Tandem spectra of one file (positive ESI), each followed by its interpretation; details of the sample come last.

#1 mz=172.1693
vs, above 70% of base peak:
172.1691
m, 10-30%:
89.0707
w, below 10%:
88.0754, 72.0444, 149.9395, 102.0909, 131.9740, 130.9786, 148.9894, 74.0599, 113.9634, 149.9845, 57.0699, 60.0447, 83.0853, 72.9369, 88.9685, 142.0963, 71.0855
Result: Ion C10H22NO+, likely [M+H]+ of C10H21NO; structure open. Retention time: 475 s.

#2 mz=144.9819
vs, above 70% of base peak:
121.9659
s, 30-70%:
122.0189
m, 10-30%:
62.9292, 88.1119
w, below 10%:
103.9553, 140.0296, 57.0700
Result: Reads as inorganic or metal-containing ion. (p = 0.80). Retention time: 475 s.

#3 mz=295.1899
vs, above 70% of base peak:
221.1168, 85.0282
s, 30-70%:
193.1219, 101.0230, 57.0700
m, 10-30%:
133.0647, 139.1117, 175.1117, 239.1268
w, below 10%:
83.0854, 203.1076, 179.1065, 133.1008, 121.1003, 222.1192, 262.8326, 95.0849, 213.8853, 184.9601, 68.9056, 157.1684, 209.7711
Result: Ion C17H27O4+, likely [M+H]+ of C17H26O4; structure open. (p = 0.86). Retention time: 475 s.
Assigned peaks: 239.1268 C13H19O4+ (C4H8 lost) | 221.1168 C13H17O3+ (C4H10O lost) | 193.1219 C12H17O2+ (C5H10O2 lost) | 179.1065 C11H15O2+ (C6H12O2 lost) | 175.1117 C12H15O+ (C5H12O3 lost) | 139.1117 C9H15O+ (C8H12O3 lost) | 133.1008 C10H13+ (C7H14O4 lost) | 133.0647 C9H9O+ (C8H18O3 lost) | 121.1003 C9H13+ (C8H14O4 lost) | 101.0230 C4H5O3+ (C13H22O lost) | 95.0849 C7H11+ | 85.0282 C4H5O2+ | 83.0854 C6H11+ | 57.0700 C4H9+

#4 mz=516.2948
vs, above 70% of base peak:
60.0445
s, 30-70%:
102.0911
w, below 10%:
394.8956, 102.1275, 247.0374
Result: By mass alone: 102.0911 C5H12NO+, 60.0445 C2H6NO+. Formula candidates: C29H42NO7+ (63% of fragment height). Retention time: 476 s.

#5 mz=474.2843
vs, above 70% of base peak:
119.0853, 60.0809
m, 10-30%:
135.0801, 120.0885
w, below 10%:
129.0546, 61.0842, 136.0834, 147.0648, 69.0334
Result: By mass alone: 135.0801 C9H11O+, 119.0853 C9H11+, 60.0809 C3H10N+. Retention time: 477 s.

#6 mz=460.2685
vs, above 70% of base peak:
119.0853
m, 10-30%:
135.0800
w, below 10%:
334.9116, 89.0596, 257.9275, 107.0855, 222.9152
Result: Formula candidates: C26H38NO6+ (80% of fragment height). If C26H38NO6+: fragments: 135.0800 C9H11O+, 119.0853 C9H11+. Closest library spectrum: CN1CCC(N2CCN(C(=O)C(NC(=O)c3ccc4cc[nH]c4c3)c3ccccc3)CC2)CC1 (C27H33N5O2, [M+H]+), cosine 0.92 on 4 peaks; too weak to name it. Retention time: 477 s.

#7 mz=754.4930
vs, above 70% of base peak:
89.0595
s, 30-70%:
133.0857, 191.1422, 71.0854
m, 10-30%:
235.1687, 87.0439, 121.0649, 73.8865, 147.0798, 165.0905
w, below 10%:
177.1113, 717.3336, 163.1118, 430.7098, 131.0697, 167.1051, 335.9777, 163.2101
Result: By mass alone: 165.0905 C10H13O2+, 133.0857 C6H13O3+, 89.0595 C4H9O2+, 87.0439 C4H7O2+, 71.0854 C5H11+. Commonly read as 133.0857 (polyethylene glycol unit), 89.0595 (polyethylene glycol unit), though other structures fit. Retention time: 478 s.

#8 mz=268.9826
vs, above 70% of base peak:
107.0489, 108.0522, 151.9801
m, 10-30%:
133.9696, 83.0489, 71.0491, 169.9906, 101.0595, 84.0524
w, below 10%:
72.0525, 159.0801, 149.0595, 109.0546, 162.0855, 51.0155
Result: Reads as inorganic or metal-containing ion. This scan alone may not settle the call. (p = 0.78). Retention time: 478 s.

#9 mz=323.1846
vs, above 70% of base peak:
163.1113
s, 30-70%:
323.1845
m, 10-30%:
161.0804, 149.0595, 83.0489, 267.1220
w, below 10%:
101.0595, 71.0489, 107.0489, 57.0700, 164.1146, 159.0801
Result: Ion formula probably C18H27O5+. (p = 0.60). Retention time: 478 s.
Assigned peaks: 323.1845 C18H27O5+ precursor | 267.1220 C14H19O5+ (C4H8 lost) | 163.1113 C11H15O+ (C7H12O4 lost) | 161.0804 C7H13O4+ (C11H14O lost) | 149.0595 C9H9O2+ (C9H18O3 lost) | 107.0489 C7H7O+ | 101.0595 C5H9O2+ | 83.0489 C5H7O+ | 71.0489 C4H7O+ | 57.0700 C4H9+
Chance of each structure for C18H26O5 [M+H]+: 14% CC(C)(C)c1cc(CCC(=O)OCC2(CO)COC2)ccc1O (in silico) | 86% not listed

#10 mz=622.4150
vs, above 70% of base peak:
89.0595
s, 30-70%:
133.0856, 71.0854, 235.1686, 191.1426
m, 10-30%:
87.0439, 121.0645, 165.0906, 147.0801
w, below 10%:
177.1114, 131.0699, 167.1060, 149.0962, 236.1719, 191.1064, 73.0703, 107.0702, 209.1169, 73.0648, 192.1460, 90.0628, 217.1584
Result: Ion C31H60NO11+, likely [M+NH4]+ of C31H56O11; structure open. (p = 0.86). Retention time: 480 s.
Assigned peaks: 235.1686 C15H23O2+ | 191.1426 C13H19O+ | 177.1114 C8H17O4+ | 165.0906 C10H13O2+ | 147.0801 C10H11O+ | 133.0856 C6H13O3+ | 131.0699 C6H11O3+ | 121.0645 C8H9O+ | 89.0595 C4H9O2+ | 87.0439 C4H7O2+ | 71.0854 C5H11+
Chance of each structure for C31H56O11 [M+NH4]+: 15% CCC(C)(C)c1ccc(OCCOCCOCCOCCOCCOCCOCCOCCOCCOCCO)cc1 (in silico) | 85% not listed

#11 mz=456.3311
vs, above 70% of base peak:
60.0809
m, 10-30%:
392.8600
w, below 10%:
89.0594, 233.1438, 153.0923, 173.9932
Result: By mass alone: 89.0594 C4H9O2+, 60.0809 C3H10N+. Formula candidates: C25H46NO6+ (56% of fragment height). Retention time: 480 s.

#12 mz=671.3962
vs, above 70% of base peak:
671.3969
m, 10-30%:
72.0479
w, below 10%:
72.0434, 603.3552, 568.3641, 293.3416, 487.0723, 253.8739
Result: Ion formula C33H60NaO12+; adduct and structure open. This ion alone may not settle the call. Retention time: 480 s.

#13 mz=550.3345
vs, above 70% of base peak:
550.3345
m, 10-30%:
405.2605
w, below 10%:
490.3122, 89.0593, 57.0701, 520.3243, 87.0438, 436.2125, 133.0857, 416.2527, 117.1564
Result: Mass differences fit CH2O to 520.3243, C2H4O2 to 490.3122. By mass alone: 133.0857 C6H13O3+, 89.0593 C4H9O2+, 87.0438 C4H7O2+, 57.0701 C4H9+. Formula candidates: C28H49NNaO8+ (86% of fragment height). Retention time: 480 s.

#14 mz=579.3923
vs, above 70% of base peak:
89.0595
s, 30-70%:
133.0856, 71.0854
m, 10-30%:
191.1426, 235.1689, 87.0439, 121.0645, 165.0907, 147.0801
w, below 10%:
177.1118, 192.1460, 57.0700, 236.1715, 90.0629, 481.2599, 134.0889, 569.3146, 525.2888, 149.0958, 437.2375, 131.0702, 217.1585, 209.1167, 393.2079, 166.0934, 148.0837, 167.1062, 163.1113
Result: Ion C29H56NO10+, likely [M+NH4]+ of C29H52O10; structure open. The selected precursor is its M+1 isotope peak. (p = 0.84). Retention time: 482 s.

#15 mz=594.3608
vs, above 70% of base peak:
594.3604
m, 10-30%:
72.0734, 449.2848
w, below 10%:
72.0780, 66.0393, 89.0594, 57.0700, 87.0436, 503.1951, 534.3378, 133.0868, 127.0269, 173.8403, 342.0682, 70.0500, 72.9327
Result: By mass alone: 89.0594 C4H9O2+, 87.0436 C4H7O2+, 57.0700 C4H9+. Commonly read as 89.0594 (polyethylene glycol unit), though other structures fit. Retention time: 482 s.

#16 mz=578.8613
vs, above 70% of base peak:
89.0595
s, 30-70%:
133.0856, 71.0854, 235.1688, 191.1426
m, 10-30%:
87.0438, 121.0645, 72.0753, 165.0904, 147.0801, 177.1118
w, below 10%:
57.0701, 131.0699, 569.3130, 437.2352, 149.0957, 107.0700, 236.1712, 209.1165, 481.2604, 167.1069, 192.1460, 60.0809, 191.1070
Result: By mass alone: 133.0856 C6H13O3+, 131.0699 C6H11O3+, 121.0645 C8H9O+, 89.0595 C4H9O2+, 87.0438 C4H7O2+, 71.0854 C5H11+, 57.0701 C4H9+. Commonly read as 133.0856 (polyethylene glycol unit), 89.0595 (polyethylene glycol unit), though other structures fit. Retention time: 482 s.

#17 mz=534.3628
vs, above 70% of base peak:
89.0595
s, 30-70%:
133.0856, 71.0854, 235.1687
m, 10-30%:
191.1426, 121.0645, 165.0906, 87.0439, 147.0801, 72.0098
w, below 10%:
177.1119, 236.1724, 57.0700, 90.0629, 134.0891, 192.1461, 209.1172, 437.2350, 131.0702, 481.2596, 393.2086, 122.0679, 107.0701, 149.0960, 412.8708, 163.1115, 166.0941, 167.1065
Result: Ion C27H52NO9+, likely [M+NH4]+ of C27H48O9; structure open. (p = 0.85). Retention time: 483 s.
Assigned peaks: 235.1687 C15H23O2+ | 209.1172 C12H17O3+ | 191.1426 C13H19O+ | 177.1119 C8H17O4+ | 165.0906 C10H13O2+ | 147.0801 C10H11O+ | 133.0856 C6H13O3+ | 131.0702 C6H11O3+ | 121.0645 C8H9O+ | 89.0595 C4H9O2+ | 87.0439 C4H7O2+ | 71.0854 C5H11+ | 57.0700 C4H9+

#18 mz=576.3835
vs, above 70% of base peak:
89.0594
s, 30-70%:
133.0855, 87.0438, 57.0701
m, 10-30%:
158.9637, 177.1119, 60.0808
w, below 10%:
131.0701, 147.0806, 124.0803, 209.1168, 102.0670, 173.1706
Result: By mass alone: 133.0855 C6H13O3+, 131.0701 C6H11O3+, 89.0594 C4H9O2+, 87.0438 C4H7O2+, 60.0808 C3H10N+, 57.0701 C4H9+. Commonly read as 133.0855 (polyethylene glycol unit), 89.0594 (polyethylene glycol unit), though other structures fit. Formula candidates: C28H54N3O9+ (81% of fragment height). Retention time: 483 s.

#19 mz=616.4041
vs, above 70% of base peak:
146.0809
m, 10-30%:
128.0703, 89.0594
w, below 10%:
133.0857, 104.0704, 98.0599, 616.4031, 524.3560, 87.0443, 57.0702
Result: Formula candidates: C32H58NO10+ (74% of fragment height). If C32H58NO10+: fragment formulas: 524.3560 C29H50NO7+, 133.0857 C6H13O3+, 89.0594 C4H9O2+, 87.0443 C4H7O2+. Retention time: 483 s.

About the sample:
Species: Staphylococcus aureus
Acquired on: Q Exactive Plus
Study design: Staphylococcus aureus lipoprotein Lpl1 from strain SA113 was digested with trypsin and the resulting lipopeptides analysed by LC-MS/MS to determine their lipid moiety structures (diacyl and triacyl).
Material: purified lipoprotein Lpl1 tryptic digest
Strain: SA113
Extract: trypsin digest in MeOH/H2O 1:1
Study: Staphylococcus aureus lipopeptides
